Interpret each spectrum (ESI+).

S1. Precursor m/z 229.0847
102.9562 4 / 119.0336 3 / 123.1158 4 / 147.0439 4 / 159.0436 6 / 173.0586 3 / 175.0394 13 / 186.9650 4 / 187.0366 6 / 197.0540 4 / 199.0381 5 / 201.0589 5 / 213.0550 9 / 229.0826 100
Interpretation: Best ion formula, uncertain: C14H13O3+. Observed at 252 s.

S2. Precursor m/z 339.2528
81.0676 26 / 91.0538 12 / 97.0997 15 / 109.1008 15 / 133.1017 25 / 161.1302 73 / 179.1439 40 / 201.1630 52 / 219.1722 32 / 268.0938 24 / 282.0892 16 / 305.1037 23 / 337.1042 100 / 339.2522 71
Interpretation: Fragments with one fitting formula: 109.1008 C8H13+, 97.0997 C7H13+, 91.0538 C7H7+. No formula scored well. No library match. Observed at 250 s.

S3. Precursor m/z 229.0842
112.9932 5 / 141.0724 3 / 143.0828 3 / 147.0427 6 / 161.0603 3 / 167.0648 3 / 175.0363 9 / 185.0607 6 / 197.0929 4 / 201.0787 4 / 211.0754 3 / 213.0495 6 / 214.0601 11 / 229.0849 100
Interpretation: Ion formula C14H13O3+; adduct and structure open. Observed at 265 s.

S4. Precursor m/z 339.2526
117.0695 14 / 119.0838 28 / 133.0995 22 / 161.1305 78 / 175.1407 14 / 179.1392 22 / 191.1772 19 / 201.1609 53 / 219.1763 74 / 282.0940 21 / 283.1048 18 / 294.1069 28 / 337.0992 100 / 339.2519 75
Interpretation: Fragments with one fitting formula: 161.1305 C12H17+, 133.0995 C10H13+, 119.0838 C9H11+, 117.0695 C9H9+. No formula scored well. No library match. Observed at 247 s.

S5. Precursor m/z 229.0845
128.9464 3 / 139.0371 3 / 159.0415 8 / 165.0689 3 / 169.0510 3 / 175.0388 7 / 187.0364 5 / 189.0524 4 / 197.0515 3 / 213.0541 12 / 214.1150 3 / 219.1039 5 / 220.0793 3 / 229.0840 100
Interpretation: Best ion formula, uncertain: C14H13O3+. Observed at 268 s.

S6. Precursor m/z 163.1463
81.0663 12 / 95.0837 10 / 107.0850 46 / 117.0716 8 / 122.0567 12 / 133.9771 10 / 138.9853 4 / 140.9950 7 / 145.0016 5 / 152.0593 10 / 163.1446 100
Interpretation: Mass differences fit C4H8 to 107.0850, C5H8 to 95.0837. Fragments with one fitting formula: 107.0850 C8H11+. Tentative formulas, best first: C12H19+ 0.09. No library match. Observed at 275 s.

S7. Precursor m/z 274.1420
202.0866 18 / 212.0683 10 = C13H10NO2+ loss of C3H10O / 224.0767 6 / 224.1021 13 / 226.0837 21 = C14H12NO2+ loss of C2H8O / 229.0726 13 / 234.9521 12 / 245.0798 7 / 252.9592 7 / 256.1301 100 = C16H18NO2+ loss of H2O / 257.1313 13 / 257.9635 6 / 272.0893 23 / 274.1407 40 = C16H20NO3+ (precursor)
Interpretation: Likely formula C16H19NO3 ([M+H]+, ion C16H20NO3+). Likely class: Quinolines and derivatives. This scan alone may not settle the call. (p = 0.93). Observed at 268 s.
Possible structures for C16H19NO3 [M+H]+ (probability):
- COc1c(C=CC(C)(C)O)c(=O)n(C)c2ccccc12: 40%
- other: 60%

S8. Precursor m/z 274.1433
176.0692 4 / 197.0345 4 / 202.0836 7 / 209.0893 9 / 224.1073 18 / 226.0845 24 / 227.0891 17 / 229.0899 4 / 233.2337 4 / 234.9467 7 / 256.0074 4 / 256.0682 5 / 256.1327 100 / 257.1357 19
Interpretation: Ion formula C16H20NO3+; adduct and structure open. This scan alone may not settle the call. Observed at 245 s.

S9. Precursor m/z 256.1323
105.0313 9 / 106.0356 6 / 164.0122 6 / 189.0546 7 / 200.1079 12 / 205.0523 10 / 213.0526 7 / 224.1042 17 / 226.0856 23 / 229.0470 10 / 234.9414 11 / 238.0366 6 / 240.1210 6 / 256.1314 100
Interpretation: Ion formula C16H18NO2+; adduct and structure open. This scan alone may not settle the call. Observed at 265 s.

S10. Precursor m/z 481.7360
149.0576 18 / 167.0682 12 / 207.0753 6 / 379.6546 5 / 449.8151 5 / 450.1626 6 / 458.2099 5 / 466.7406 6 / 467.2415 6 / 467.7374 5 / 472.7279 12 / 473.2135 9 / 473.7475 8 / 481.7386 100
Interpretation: No formula scored well. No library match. Observed at 264 s.

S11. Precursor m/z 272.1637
159.0887 5 / 160.0747 5 = C10H10NO+ / 188.0689 97 = C11H10NO2+ loss of C6H12 / 189.0739 16 / 203.0939 40 / 214.0439 5 / 221.0293 8 / 240.0536 6 / 243.2146 5 / 245.0450 4 / 251.0882 4 / 257.0786 9 / 258.0658 5 / 272.1636 100 = C17H22NO2+ (precursor)
Interpretation: Likely formula C17H21NO2 ([M+H]+, ion C17H22NO2+). This scan alone may not settle the call. (p = 0.81). Observed at 259 s.
Possible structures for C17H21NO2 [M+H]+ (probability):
- COc1cccc2c(=O)cc(CCC=C(C)C)n(C)c12 (in silico): 15%
- other: 85%

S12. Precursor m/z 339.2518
85.0670 9 / 119.0822 7 / 137.1356 8 / 159.1141 12 / 161.1310 96 = C12H17+ / 162.1332 9 / 179.1419 76 = C12H19O+ / 201.1604 15 / 219.1720 60 = C15H23O+ / 220.1752 17 / 237.1819 14 = C15H25O2+ / 282.0892 11 / 337.1012 69 / 339.2508 100 = C20H35O4+ (precursor)
Interpretation: Ion formula C20H35O4+; adduct and structure open. This scan alone may not settle the call. (p = 0.95). Observed at 248 s.

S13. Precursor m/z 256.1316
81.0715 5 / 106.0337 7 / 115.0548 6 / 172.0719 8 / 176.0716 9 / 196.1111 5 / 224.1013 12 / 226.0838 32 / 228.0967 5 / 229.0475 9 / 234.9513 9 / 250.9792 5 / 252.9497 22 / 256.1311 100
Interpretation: Ion formula C16H18NO2+; adduct and structure open. Observed at 264 s.

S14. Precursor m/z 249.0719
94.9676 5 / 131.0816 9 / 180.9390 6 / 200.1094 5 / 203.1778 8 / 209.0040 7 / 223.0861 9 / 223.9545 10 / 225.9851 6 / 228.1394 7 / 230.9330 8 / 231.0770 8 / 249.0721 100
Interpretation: Ion formula C11H14NaO5+; adduct and structure open. Another ion of the same compound would help confirm this. Observed at 245 s.

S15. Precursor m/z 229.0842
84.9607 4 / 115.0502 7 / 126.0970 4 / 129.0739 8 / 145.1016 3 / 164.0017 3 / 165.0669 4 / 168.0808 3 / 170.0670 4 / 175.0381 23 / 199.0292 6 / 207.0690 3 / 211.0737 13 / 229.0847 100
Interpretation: Ion formula C14H13O3+; adduct and structure open. Observed at 270 s.

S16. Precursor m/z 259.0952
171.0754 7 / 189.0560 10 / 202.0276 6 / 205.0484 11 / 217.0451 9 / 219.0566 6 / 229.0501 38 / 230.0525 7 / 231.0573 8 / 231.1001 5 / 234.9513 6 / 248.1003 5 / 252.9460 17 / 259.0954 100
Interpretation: Ion formula C15H15O4+; adduct and structure open. Observed at 244 s.

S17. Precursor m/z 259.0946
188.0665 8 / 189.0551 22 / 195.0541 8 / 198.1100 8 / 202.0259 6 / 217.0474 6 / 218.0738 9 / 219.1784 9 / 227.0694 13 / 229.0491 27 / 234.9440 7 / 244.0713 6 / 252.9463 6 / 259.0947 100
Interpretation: Best ion formula, uncertain: C15H15O4+. Observed at 255 s.

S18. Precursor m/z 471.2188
161.0568 2 = C8H10NaO2+ / 183.1146 1 = C14H15+ / 187.0959 1 / 227.0894 14 = C11H15O5+ / 228.0963 1 / 245.1372 6 = C12H21O5+ / 246.1426 1 / 267.1175 9 = C12H20NaO5+ / 280.1456 1 / 426.1535 2 / 426.2145 1 / 426.6591 1 / 469.2498 1 / 471.2186 100 = C21H36NaO10+ (precursor)
Interpretation: Best ion formula, uncertain: C21H36NaO10+. (p = 0.68). Observed at 250 s.
Possible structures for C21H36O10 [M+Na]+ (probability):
- CC(O)COC(=O)CCCCC(=O)OCC(C)OC(=O)CCCCC(=O)OCC(C)O (in silico): 8%
- CC(COC(=O)CCCCC(=O)OCCCO)OC(=O)CCCCC(=O)OCCCO (in silico): 4%
- other: 88%

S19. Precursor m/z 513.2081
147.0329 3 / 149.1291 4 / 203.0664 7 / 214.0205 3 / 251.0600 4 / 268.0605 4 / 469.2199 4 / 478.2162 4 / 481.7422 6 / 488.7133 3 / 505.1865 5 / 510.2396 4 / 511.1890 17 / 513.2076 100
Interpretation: Best ion formula, uncertain: C26H34NaO9+. Another ion of the same compound would help confirm this. Observed at 260 s.

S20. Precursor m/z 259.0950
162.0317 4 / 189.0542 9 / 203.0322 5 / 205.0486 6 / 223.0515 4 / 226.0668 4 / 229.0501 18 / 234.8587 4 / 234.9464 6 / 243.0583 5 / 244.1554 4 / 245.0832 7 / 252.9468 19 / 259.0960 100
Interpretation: Mass differences fit C4H8 to 203.0322. No formula scored well. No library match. Observed at 245 s.

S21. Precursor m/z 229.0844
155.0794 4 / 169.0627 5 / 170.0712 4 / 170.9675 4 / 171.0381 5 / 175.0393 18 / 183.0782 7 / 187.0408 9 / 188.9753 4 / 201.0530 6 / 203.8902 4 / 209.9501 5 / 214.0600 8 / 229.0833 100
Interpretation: Ion formula C14H13O3+; adduct and structure open. Observed at 256 s.

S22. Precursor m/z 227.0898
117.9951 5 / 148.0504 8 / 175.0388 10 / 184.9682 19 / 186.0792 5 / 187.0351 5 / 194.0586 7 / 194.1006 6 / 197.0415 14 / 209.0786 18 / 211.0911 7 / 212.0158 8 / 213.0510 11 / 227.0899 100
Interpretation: Best ion formula, uncertain: C11H15O5+. Observed at 247 s.

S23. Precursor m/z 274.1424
144.0826 2 / 172.0757 3 / 176.0693 3 / 202.0833 2 / 209.0823 2 / 224.1048 6 = C15H14NO+ loss of CH6O2 / 225.1088 2 / 226.0854 17 / 227.0892 2 / 234.9483 2 / 241.1133 3 / 256.1317 100 = C16H18NO2+ loss of H2O / 257.1357 14 / 274.1420 11 = C16H20NO3+ (precursor)
Interpretation: Likely formula C16H19NO3 ([M+H]+, ion C16H20NO3+). This scan alone may not settle the call. (p = 0.76). Observed at 265 s.

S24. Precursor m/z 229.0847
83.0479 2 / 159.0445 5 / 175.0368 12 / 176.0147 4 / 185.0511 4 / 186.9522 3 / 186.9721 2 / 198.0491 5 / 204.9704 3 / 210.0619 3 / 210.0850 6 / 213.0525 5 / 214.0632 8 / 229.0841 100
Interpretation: Ion formula C14H13O3+; adduct and structure open. Observed at 244 s.

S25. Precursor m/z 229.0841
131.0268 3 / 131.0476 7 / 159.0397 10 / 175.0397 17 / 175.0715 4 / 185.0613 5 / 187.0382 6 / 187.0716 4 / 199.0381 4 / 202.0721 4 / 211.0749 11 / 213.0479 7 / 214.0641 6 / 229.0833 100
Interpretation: Ion formula C14H13O3+; adduct and structure open. Observed at 267 s.

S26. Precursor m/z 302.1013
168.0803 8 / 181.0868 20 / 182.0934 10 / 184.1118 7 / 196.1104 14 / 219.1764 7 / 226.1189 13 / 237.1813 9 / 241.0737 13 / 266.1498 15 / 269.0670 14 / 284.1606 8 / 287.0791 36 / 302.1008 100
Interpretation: Ion formula C16H16NO5+; adduct and structure open. This scan alone may not settle the call. Observed at 263 s.

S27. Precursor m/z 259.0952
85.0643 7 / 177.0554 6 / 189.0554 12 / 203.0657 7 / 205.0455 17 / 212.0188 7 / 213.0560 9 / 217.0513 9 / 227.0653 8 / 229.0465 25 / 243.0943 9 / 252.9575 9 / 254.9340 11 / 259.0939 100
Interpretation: Best ion formula, uncertain: C15H15O4+. Observed at 253 s.

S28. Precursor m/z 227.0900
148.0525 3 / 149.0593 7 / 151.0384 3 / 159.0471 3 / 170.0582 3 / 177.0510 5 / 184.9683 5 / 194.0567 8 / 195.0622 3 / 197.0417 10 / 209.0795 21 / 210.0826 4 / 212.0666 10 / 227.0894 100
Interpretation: Ion formula C11H15O5+; adduct and structure open. This scan alone may not settle the call. Observed at 245 s.

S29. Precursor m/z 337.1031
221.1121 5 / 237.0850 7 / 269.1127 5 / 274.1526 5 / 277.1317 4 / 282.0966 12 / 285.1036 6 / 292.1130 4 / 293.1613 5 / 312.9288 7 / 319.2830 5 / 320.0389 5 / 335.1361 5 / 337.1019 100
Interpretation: Best ion formula, uncertain: C18H18NaO5+. This scan alone may not settle the call. Observed at 243 s.

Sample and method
Organism or sample type: Citrus sinensis
Instrument: maXis 4G
Preparation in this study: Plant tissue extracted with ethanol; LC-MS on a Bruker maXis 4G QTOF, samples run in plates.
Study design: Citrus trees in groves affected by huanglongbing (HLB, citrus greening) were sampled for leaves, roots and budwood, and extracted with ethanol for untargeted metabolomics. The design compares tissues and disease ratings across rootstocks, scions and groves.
Sample metadata: strain: Temple; genotype: rootstock: Cleopatra Mandarin; hlb disease rating: 3.5; material: Leaf
Data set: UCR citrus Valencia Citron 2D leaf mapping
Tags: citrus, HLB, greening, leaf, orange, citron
